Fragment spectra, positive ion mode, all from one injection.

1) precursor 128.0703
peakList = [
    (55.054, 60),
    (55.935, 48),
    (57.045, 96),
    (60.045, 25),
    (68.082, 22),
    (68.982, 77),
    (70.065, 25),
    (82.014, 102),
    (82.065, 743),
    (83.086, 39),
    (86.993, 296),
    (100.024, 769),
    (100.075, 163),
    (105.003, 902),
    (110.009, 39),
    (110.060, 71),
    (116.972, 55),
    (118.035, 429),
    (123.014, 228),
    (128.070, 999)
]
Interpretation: Ion formula probably C6H10NO2+. Eluted at 6.5 min.

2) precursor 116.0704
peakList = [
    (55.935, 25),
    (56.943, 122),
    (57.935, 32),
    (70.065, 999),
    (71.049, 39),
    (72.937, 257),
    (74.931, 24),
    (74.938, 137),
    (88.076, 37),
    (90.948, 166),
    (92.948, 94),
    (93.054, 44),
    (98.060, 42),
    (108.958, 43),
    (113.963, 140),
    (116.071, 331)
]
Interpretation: Likely Proline, O=C(O)C1CCCN1 (C5H9NO2, [M+H]+). Class: Carboxylic acids and derivatives. Eluted at 6.6 min.
Annotated peaks: 70.065 C4H8N+ pyrrolinium (proline/pyrrolidine immonium); 98.060 C5H8NO+ loss of H2O; 116.071 precursor
Chance of each structure for C5H9NO2 [M+H]+: Proline, O=C(O)C1CCCN1 0.82; other 0.18

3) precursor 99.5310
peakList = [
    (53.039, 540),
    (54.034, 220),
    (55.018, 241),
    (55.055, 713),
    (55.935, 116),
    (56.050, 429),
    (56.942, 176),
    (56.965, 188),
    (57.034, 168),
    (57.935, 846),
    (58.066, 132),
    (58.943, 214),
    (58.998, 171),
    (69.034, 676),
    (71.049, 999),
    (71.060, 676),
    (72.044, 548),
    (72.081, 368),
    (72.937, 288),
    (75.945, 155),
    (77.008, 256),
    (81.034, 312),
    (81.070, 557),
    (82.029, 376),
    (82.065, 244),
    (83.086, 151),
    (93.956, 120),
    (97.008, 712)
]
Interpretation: Unassigned. Eluted at 6.5 min.

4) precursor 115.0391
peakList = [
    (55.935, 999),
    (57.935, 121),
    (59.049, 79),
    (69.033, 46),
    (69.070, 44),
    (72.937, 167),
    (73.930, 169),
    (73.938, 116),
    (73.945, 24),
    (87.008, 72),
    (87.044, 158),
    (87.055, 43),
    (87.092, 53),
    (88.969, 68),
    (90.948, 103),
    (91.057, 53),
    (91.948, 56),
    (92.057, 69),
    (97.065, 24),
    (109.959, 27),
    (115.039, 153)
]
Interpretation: Ion formula C5H7O3+; adduct and structure open. A better scan would help confirm this. Much of the strong signal is not assigned to this ion. Eluted at 6.5 min.

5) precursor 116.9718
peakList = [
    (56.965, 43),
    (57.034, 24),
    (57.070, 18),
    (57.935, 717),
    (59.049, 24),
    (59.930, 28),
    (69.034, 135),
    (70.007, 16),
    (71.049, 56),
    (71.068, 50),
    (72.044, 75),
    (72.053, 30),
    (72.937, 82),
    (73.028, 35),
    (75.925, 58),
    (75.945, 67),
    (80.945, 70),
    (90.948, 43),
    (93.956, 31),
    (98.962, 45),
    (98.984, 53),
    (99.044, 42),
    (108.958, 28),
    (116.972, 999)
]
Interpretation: Reads as inorganic or metal-containing ion. Eluted at 6.5 min.

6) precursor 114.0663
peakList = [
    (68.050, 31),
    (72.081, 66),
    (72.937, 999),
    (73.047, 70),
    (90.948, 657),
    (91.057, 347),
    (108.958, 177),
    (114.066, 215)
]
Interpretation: Ion formula probably C4H8N3O+. The call may need more than this one scan. Much of the strong signal is not assigned to this ion. Eluted at 6.5 min.

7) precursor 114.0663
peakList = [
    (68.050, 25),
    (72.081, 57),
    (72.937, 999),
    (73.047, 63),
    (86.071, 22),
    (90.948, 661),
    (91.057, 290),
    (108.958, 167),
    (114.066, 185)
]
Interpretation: Ion formula probably C4H8N3O+. The call may need more than this one scan. Much of the strong signal is not assigned to this ion. Eluted at 6.4 min.

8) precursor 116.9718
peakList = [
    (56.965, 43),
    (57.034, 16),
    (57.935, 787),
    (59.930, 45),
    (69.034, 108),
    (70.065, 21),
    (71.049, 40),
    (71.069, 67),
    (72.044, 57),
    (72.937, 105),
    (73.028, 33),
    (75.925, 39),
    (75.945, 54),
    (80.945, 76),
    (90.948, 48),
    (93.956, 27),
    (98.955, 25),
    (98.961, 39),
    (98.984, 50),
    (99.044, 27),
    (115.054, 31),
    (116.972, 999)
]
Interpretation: Reads as inorganic or metal-containing ion. Eluted at 6.6 min.

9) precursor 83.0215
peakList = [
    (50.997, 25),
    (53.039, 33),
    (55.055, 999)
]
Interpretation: Ion formula probably CH4N2NaO+. Eluted at 6.5 min.

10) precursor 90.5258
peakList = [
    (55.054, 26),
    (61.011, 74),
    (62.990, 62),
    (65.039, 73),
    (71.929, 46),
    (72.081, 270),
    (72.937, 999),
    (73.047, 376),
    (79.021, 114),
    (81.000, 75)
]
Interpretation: No annotation. Eluted at 6.5 min.

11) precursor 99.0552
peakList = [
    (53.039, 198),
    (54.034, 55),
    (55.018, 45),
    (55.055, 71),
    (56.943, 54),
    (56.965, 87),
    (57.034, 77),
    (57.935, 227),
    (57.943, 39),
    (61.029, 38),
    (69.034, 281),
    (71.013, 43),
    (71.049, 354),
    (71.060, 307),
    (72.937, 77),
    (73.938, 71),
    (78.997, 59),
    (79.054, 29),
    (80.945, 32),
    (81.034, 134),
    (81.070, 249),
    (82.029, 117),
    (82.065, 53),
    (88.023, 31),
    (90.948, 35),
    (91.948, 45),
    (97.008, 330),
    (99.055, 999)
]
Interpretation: Ion formula C4H7N2O+; adduct and structure open. Eluted at 6.4 min.

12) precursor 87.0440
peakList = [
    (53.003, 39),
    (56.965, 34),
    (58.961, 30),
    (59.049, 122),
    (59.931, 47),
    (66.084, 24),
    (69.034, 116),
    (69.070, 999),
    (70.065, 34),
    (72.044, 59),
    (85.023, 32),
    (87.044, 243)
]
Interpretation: Ion formula C4H7O2+; adduct and structure open. A better scan would help confirm this. Much of the strong signal is not assigned to this ion. Eluted at 6.6 min.

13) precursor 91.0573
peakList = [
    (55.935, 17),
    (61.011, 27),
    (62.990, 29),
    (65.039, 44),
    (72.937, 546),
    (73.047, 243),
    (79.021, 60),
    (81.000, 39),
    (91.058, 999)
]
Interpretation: Precursor loses H2O to 73.047. Eluted at 6.5 min.

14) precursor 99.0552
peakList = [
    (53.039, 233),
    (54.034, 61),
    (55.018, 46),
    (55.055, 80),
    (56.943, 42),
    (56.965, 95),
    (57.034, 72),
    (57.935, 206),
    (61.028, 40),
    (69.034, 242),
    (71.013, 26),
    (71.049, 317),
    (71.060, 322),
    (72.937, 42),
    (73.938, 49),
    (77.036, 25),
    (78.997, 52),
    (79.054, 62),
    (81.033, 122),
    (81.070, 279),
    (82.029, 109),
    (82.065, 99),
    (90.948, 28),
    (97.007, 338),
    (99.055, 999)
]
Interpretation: Ion formula C4H7N2O+; adduct and structure open. Eluted at 6.5 min.

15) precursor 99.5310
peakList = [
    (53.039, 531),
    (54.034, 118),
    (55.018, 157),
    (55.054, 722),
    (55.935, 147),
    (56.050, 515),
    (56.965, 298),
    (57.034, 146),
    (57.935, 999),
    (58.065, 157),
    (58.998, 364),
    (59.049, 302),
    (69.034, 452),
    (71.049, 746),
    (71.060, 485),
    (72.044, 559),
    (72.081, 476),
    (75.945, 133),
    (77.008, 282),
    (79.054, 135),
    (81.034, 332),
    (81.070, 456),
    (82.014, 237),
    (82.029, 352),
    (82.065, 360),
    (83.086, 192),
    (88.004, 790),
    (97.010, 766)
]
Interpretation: Unassigned. Eluted at 6.7 min.

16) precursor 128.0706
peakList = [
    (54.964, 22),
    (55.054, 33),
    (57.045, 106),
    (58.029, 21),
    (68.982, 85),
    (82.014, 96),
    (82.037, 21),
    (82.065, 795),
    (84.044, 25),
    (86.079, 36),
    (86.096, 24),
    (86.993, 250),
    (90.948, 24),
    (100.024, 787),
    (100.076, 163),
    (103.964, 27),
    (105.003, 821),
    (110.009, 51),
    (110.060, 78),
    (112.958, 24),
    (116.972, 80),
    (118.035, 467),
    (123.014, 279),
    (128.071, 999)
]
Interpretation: Ion formula probably C6H10NO2+. Eluted at 6.4 min.

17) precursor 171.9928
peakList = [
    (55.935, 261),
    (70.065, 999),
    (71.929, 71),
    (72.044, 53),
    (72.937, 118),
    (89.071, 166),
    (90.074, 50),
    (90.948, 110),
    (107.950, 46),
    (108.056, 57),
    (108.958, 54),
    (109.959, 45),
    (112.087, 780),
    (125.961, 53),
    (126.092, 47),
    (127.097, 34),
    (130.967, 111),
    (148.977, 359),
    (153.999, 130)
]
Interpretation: Reads as iron adduct ion (FeC4H8N2O2+). A better scan would help confirm this. Eluted at 6.6 min.

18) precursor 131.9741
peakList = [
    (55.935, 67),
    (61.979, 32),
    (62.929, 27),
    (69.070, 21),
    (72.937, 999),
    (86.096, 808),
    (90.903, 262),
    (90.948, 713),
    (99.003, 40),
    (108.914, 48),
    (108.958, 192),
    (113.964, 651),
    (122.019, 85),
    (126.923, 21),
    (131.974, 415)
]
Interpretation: Reads as iron adduct ion (FeC2H6NO2+). Eluted at 6.5 min.

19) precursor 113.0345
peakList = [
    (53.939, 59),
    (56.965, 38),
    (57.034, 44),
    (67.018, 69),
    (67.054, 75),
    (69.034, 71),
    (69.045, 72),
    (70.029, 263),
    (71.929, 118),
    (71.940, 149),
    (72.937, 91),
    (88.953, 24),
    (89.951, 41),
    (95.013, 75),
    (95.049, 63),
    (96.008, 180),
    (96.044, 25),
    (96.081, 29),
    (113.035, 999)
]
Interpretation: C4H5N2O2+; most likely C4H4N2O2 as [M+H]+. No structure assigned. Eluted at 6.4 min.

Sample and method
Source: Homo sapiens
Preparation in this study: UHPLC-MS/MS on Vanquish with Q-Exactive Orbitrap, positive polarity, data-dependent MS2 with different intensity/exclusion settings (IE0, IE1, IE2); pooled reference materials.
Sample metadata: material: serum; method: LC-MS/MS positive, data-dependent MS2 setting IE1
Project: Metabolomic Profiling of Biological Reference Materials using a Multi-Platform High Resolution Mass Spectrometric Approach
